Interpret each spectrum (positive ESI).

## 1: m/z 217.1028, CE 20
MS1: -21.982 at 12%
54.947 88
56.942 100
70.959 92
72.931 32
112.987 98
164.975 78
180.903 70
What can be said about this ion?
Likely inorganic or metal-containing ion. This scan alone may not settle the call. Estimated probability 0.78. Eluted at 22.8 min.

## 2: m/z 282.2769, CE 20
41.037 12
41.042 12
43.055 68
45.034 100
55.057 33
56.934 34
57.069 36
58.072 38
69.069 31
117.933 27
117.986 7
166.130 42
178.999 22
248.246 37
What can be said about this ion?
Composition C18H36NO+; not identified further. This scan alone may not settle the call. Estimated probability 0.93. The spectrum may be mixed. Eluted at 22.8 min.
Ranked candidates for C18H37NO2 [M+H-H2O]+: Palmitoylethanolamide, CCCCCCCCCCCCCCCC(=O)NCCO: 0.36; something else: 0.64
Peak assignments: 69.069 C5H9+; 57.069 C4H9+; 45.034 C2H5O+; 43.055 C3H7+; 41.037 C3H5+

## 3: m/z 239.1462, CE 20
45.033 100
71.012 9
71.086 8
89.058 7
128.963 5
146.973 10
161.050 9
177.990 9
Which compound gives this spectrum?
Small ions: 45.033 C2H5O+. No formula scored well. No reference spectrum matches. The spectrum may be mixed. Eluted at 22.7 min.

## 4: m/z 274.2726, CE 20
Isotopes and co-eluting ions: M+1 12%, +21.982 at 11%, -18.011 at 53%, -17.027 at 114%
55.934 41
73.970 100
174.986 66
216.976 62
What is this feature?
Tentative composition C16H36NO2+. Another ion of the same compound would help confirm this. Some main peaks are unassigned, so the spectrum may be mixed. Eluted at 22.8 min.

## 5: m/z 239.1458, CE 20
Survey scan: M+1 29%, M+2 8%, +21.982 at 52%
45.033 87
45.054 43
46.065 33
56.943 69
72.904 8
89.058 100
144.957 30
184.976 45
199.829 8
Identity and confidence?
Small ions: 45.033 C2H5O+. No formula scored well. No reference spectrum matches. Eluted at 22.7 min.

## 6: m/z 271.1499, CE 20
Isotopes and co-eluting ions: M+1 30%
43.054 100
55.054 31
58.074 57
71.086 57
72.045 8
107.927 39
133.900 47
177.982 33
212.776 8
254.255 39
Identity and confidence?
Small ions: 55.054 C4H7+, 43.054 C3H7+. No formula scored well. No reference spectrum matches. Eluted at 22.8 min.

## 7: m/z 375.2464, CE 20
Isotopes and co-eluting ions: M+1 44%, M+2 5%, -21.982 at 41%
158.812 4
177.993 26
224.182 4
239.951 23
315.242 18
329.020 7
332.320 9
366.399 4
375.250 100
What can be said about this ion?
Tentative composition C21H36NaO4+. Another ion of the same compound would help confirm this. Eluted at 22.8 min.

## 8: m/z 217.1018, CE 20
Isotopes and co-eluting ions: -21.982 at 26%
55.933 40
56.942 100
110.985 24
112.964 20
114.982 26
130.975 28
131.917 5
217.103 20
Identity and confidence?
Likely inorganic or metal-containing ion. Estimated probability 0.80. Eluted at 22.8 min.

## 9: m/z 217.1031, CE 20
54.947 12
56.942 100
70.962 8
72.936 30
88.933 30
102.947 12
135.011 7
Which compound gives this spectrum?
Likely inorganic or metal-containing ion. This scan alone may not settle the call. Estimated probability 0.75. Eluted at 22.8 min.

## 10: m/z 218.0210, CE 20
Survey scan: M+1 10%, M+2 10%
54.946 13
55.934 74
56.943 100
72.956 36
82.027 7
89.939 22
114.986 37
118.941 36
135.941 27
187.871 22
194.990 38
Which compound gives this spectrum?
Likely inorganic or metal-containing ion. Estimated probability 0.65. Eluted at 22.8 min.

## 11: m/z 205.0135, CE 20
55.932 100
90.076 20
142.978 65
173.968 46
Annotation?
Likely inorganic or metal-containing ion. Estimated probability 0.65. Eluted at 22.7 min.

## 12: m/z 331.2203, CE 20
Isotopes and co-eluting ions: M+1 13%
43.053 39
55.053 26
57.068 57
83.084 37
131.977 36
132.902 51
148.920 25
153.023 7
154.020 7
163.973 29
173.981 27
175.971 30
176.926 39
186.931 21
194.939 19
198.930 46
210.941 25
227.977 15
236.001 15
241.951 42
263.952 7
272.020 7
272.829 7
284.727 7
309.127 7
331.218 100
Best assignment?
Small ions: 55.053 C4H7+, 43.053 C3H7+. No formula scored well. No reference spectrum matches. Eluted at 22.8 min.

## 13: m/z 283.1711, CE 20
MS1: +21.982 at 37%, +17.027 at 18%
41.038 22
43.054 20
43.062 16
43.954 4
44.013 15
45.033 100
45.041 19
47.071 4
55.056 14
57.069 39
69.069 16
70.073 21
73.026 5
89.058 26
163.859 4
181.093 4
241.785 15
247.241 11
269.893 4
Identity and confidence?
Small ions: 69.069 C5H9+, 45.033 C2H5O+, 43.054 C3H7+, 41.038 C3H5+. No formula scored well. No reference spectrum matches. Eluted at 22.8 min.

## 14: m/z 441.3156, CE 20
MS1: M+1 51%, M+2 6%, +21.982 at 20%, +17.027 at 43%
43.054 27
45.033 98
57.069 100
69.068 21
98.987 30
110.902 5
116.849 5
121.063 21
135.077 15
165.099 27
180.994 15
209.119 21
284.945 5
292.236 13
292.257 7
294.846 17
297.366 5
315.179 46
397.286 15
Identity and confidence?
Small ions: 57.069 C4H9+, 45.033 C2H5O+, 43.054 C3H7+. No formula scored well. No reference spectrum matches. Eluted at 22.7 min.

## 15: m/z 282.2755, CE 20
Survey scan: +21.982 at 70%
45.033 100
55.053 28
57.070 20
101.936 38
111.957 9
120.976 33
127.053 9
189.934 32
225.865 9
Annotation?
Composition C18H36NO+; not identified further. This scan alone may not settle the call. Estimated probability 0.93. Eluted at 22.8 min.
Ranked candidates for C18H37NO2 [M+H-H2O]+: Palmitoylethanolamide, CCCCCCCCCCCCCCCC(=O)NCCO: 0.36; something else: 0.64
Peak assignments: 57.070 C4H9+; 55.053 C4H7+; 45.033 C2H5O+

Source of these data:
Sample origin: Homo sapiens
MS platform: Bruker TIMS tof MS
Sample metadata: extract: FASP residue (concentrate); material: urine; chromatography: Reversed phase; Bruker Intensity Solo 1.8 C18-2 (2.1 × 100 mm 1.8 μm 90 Å)
Dataset: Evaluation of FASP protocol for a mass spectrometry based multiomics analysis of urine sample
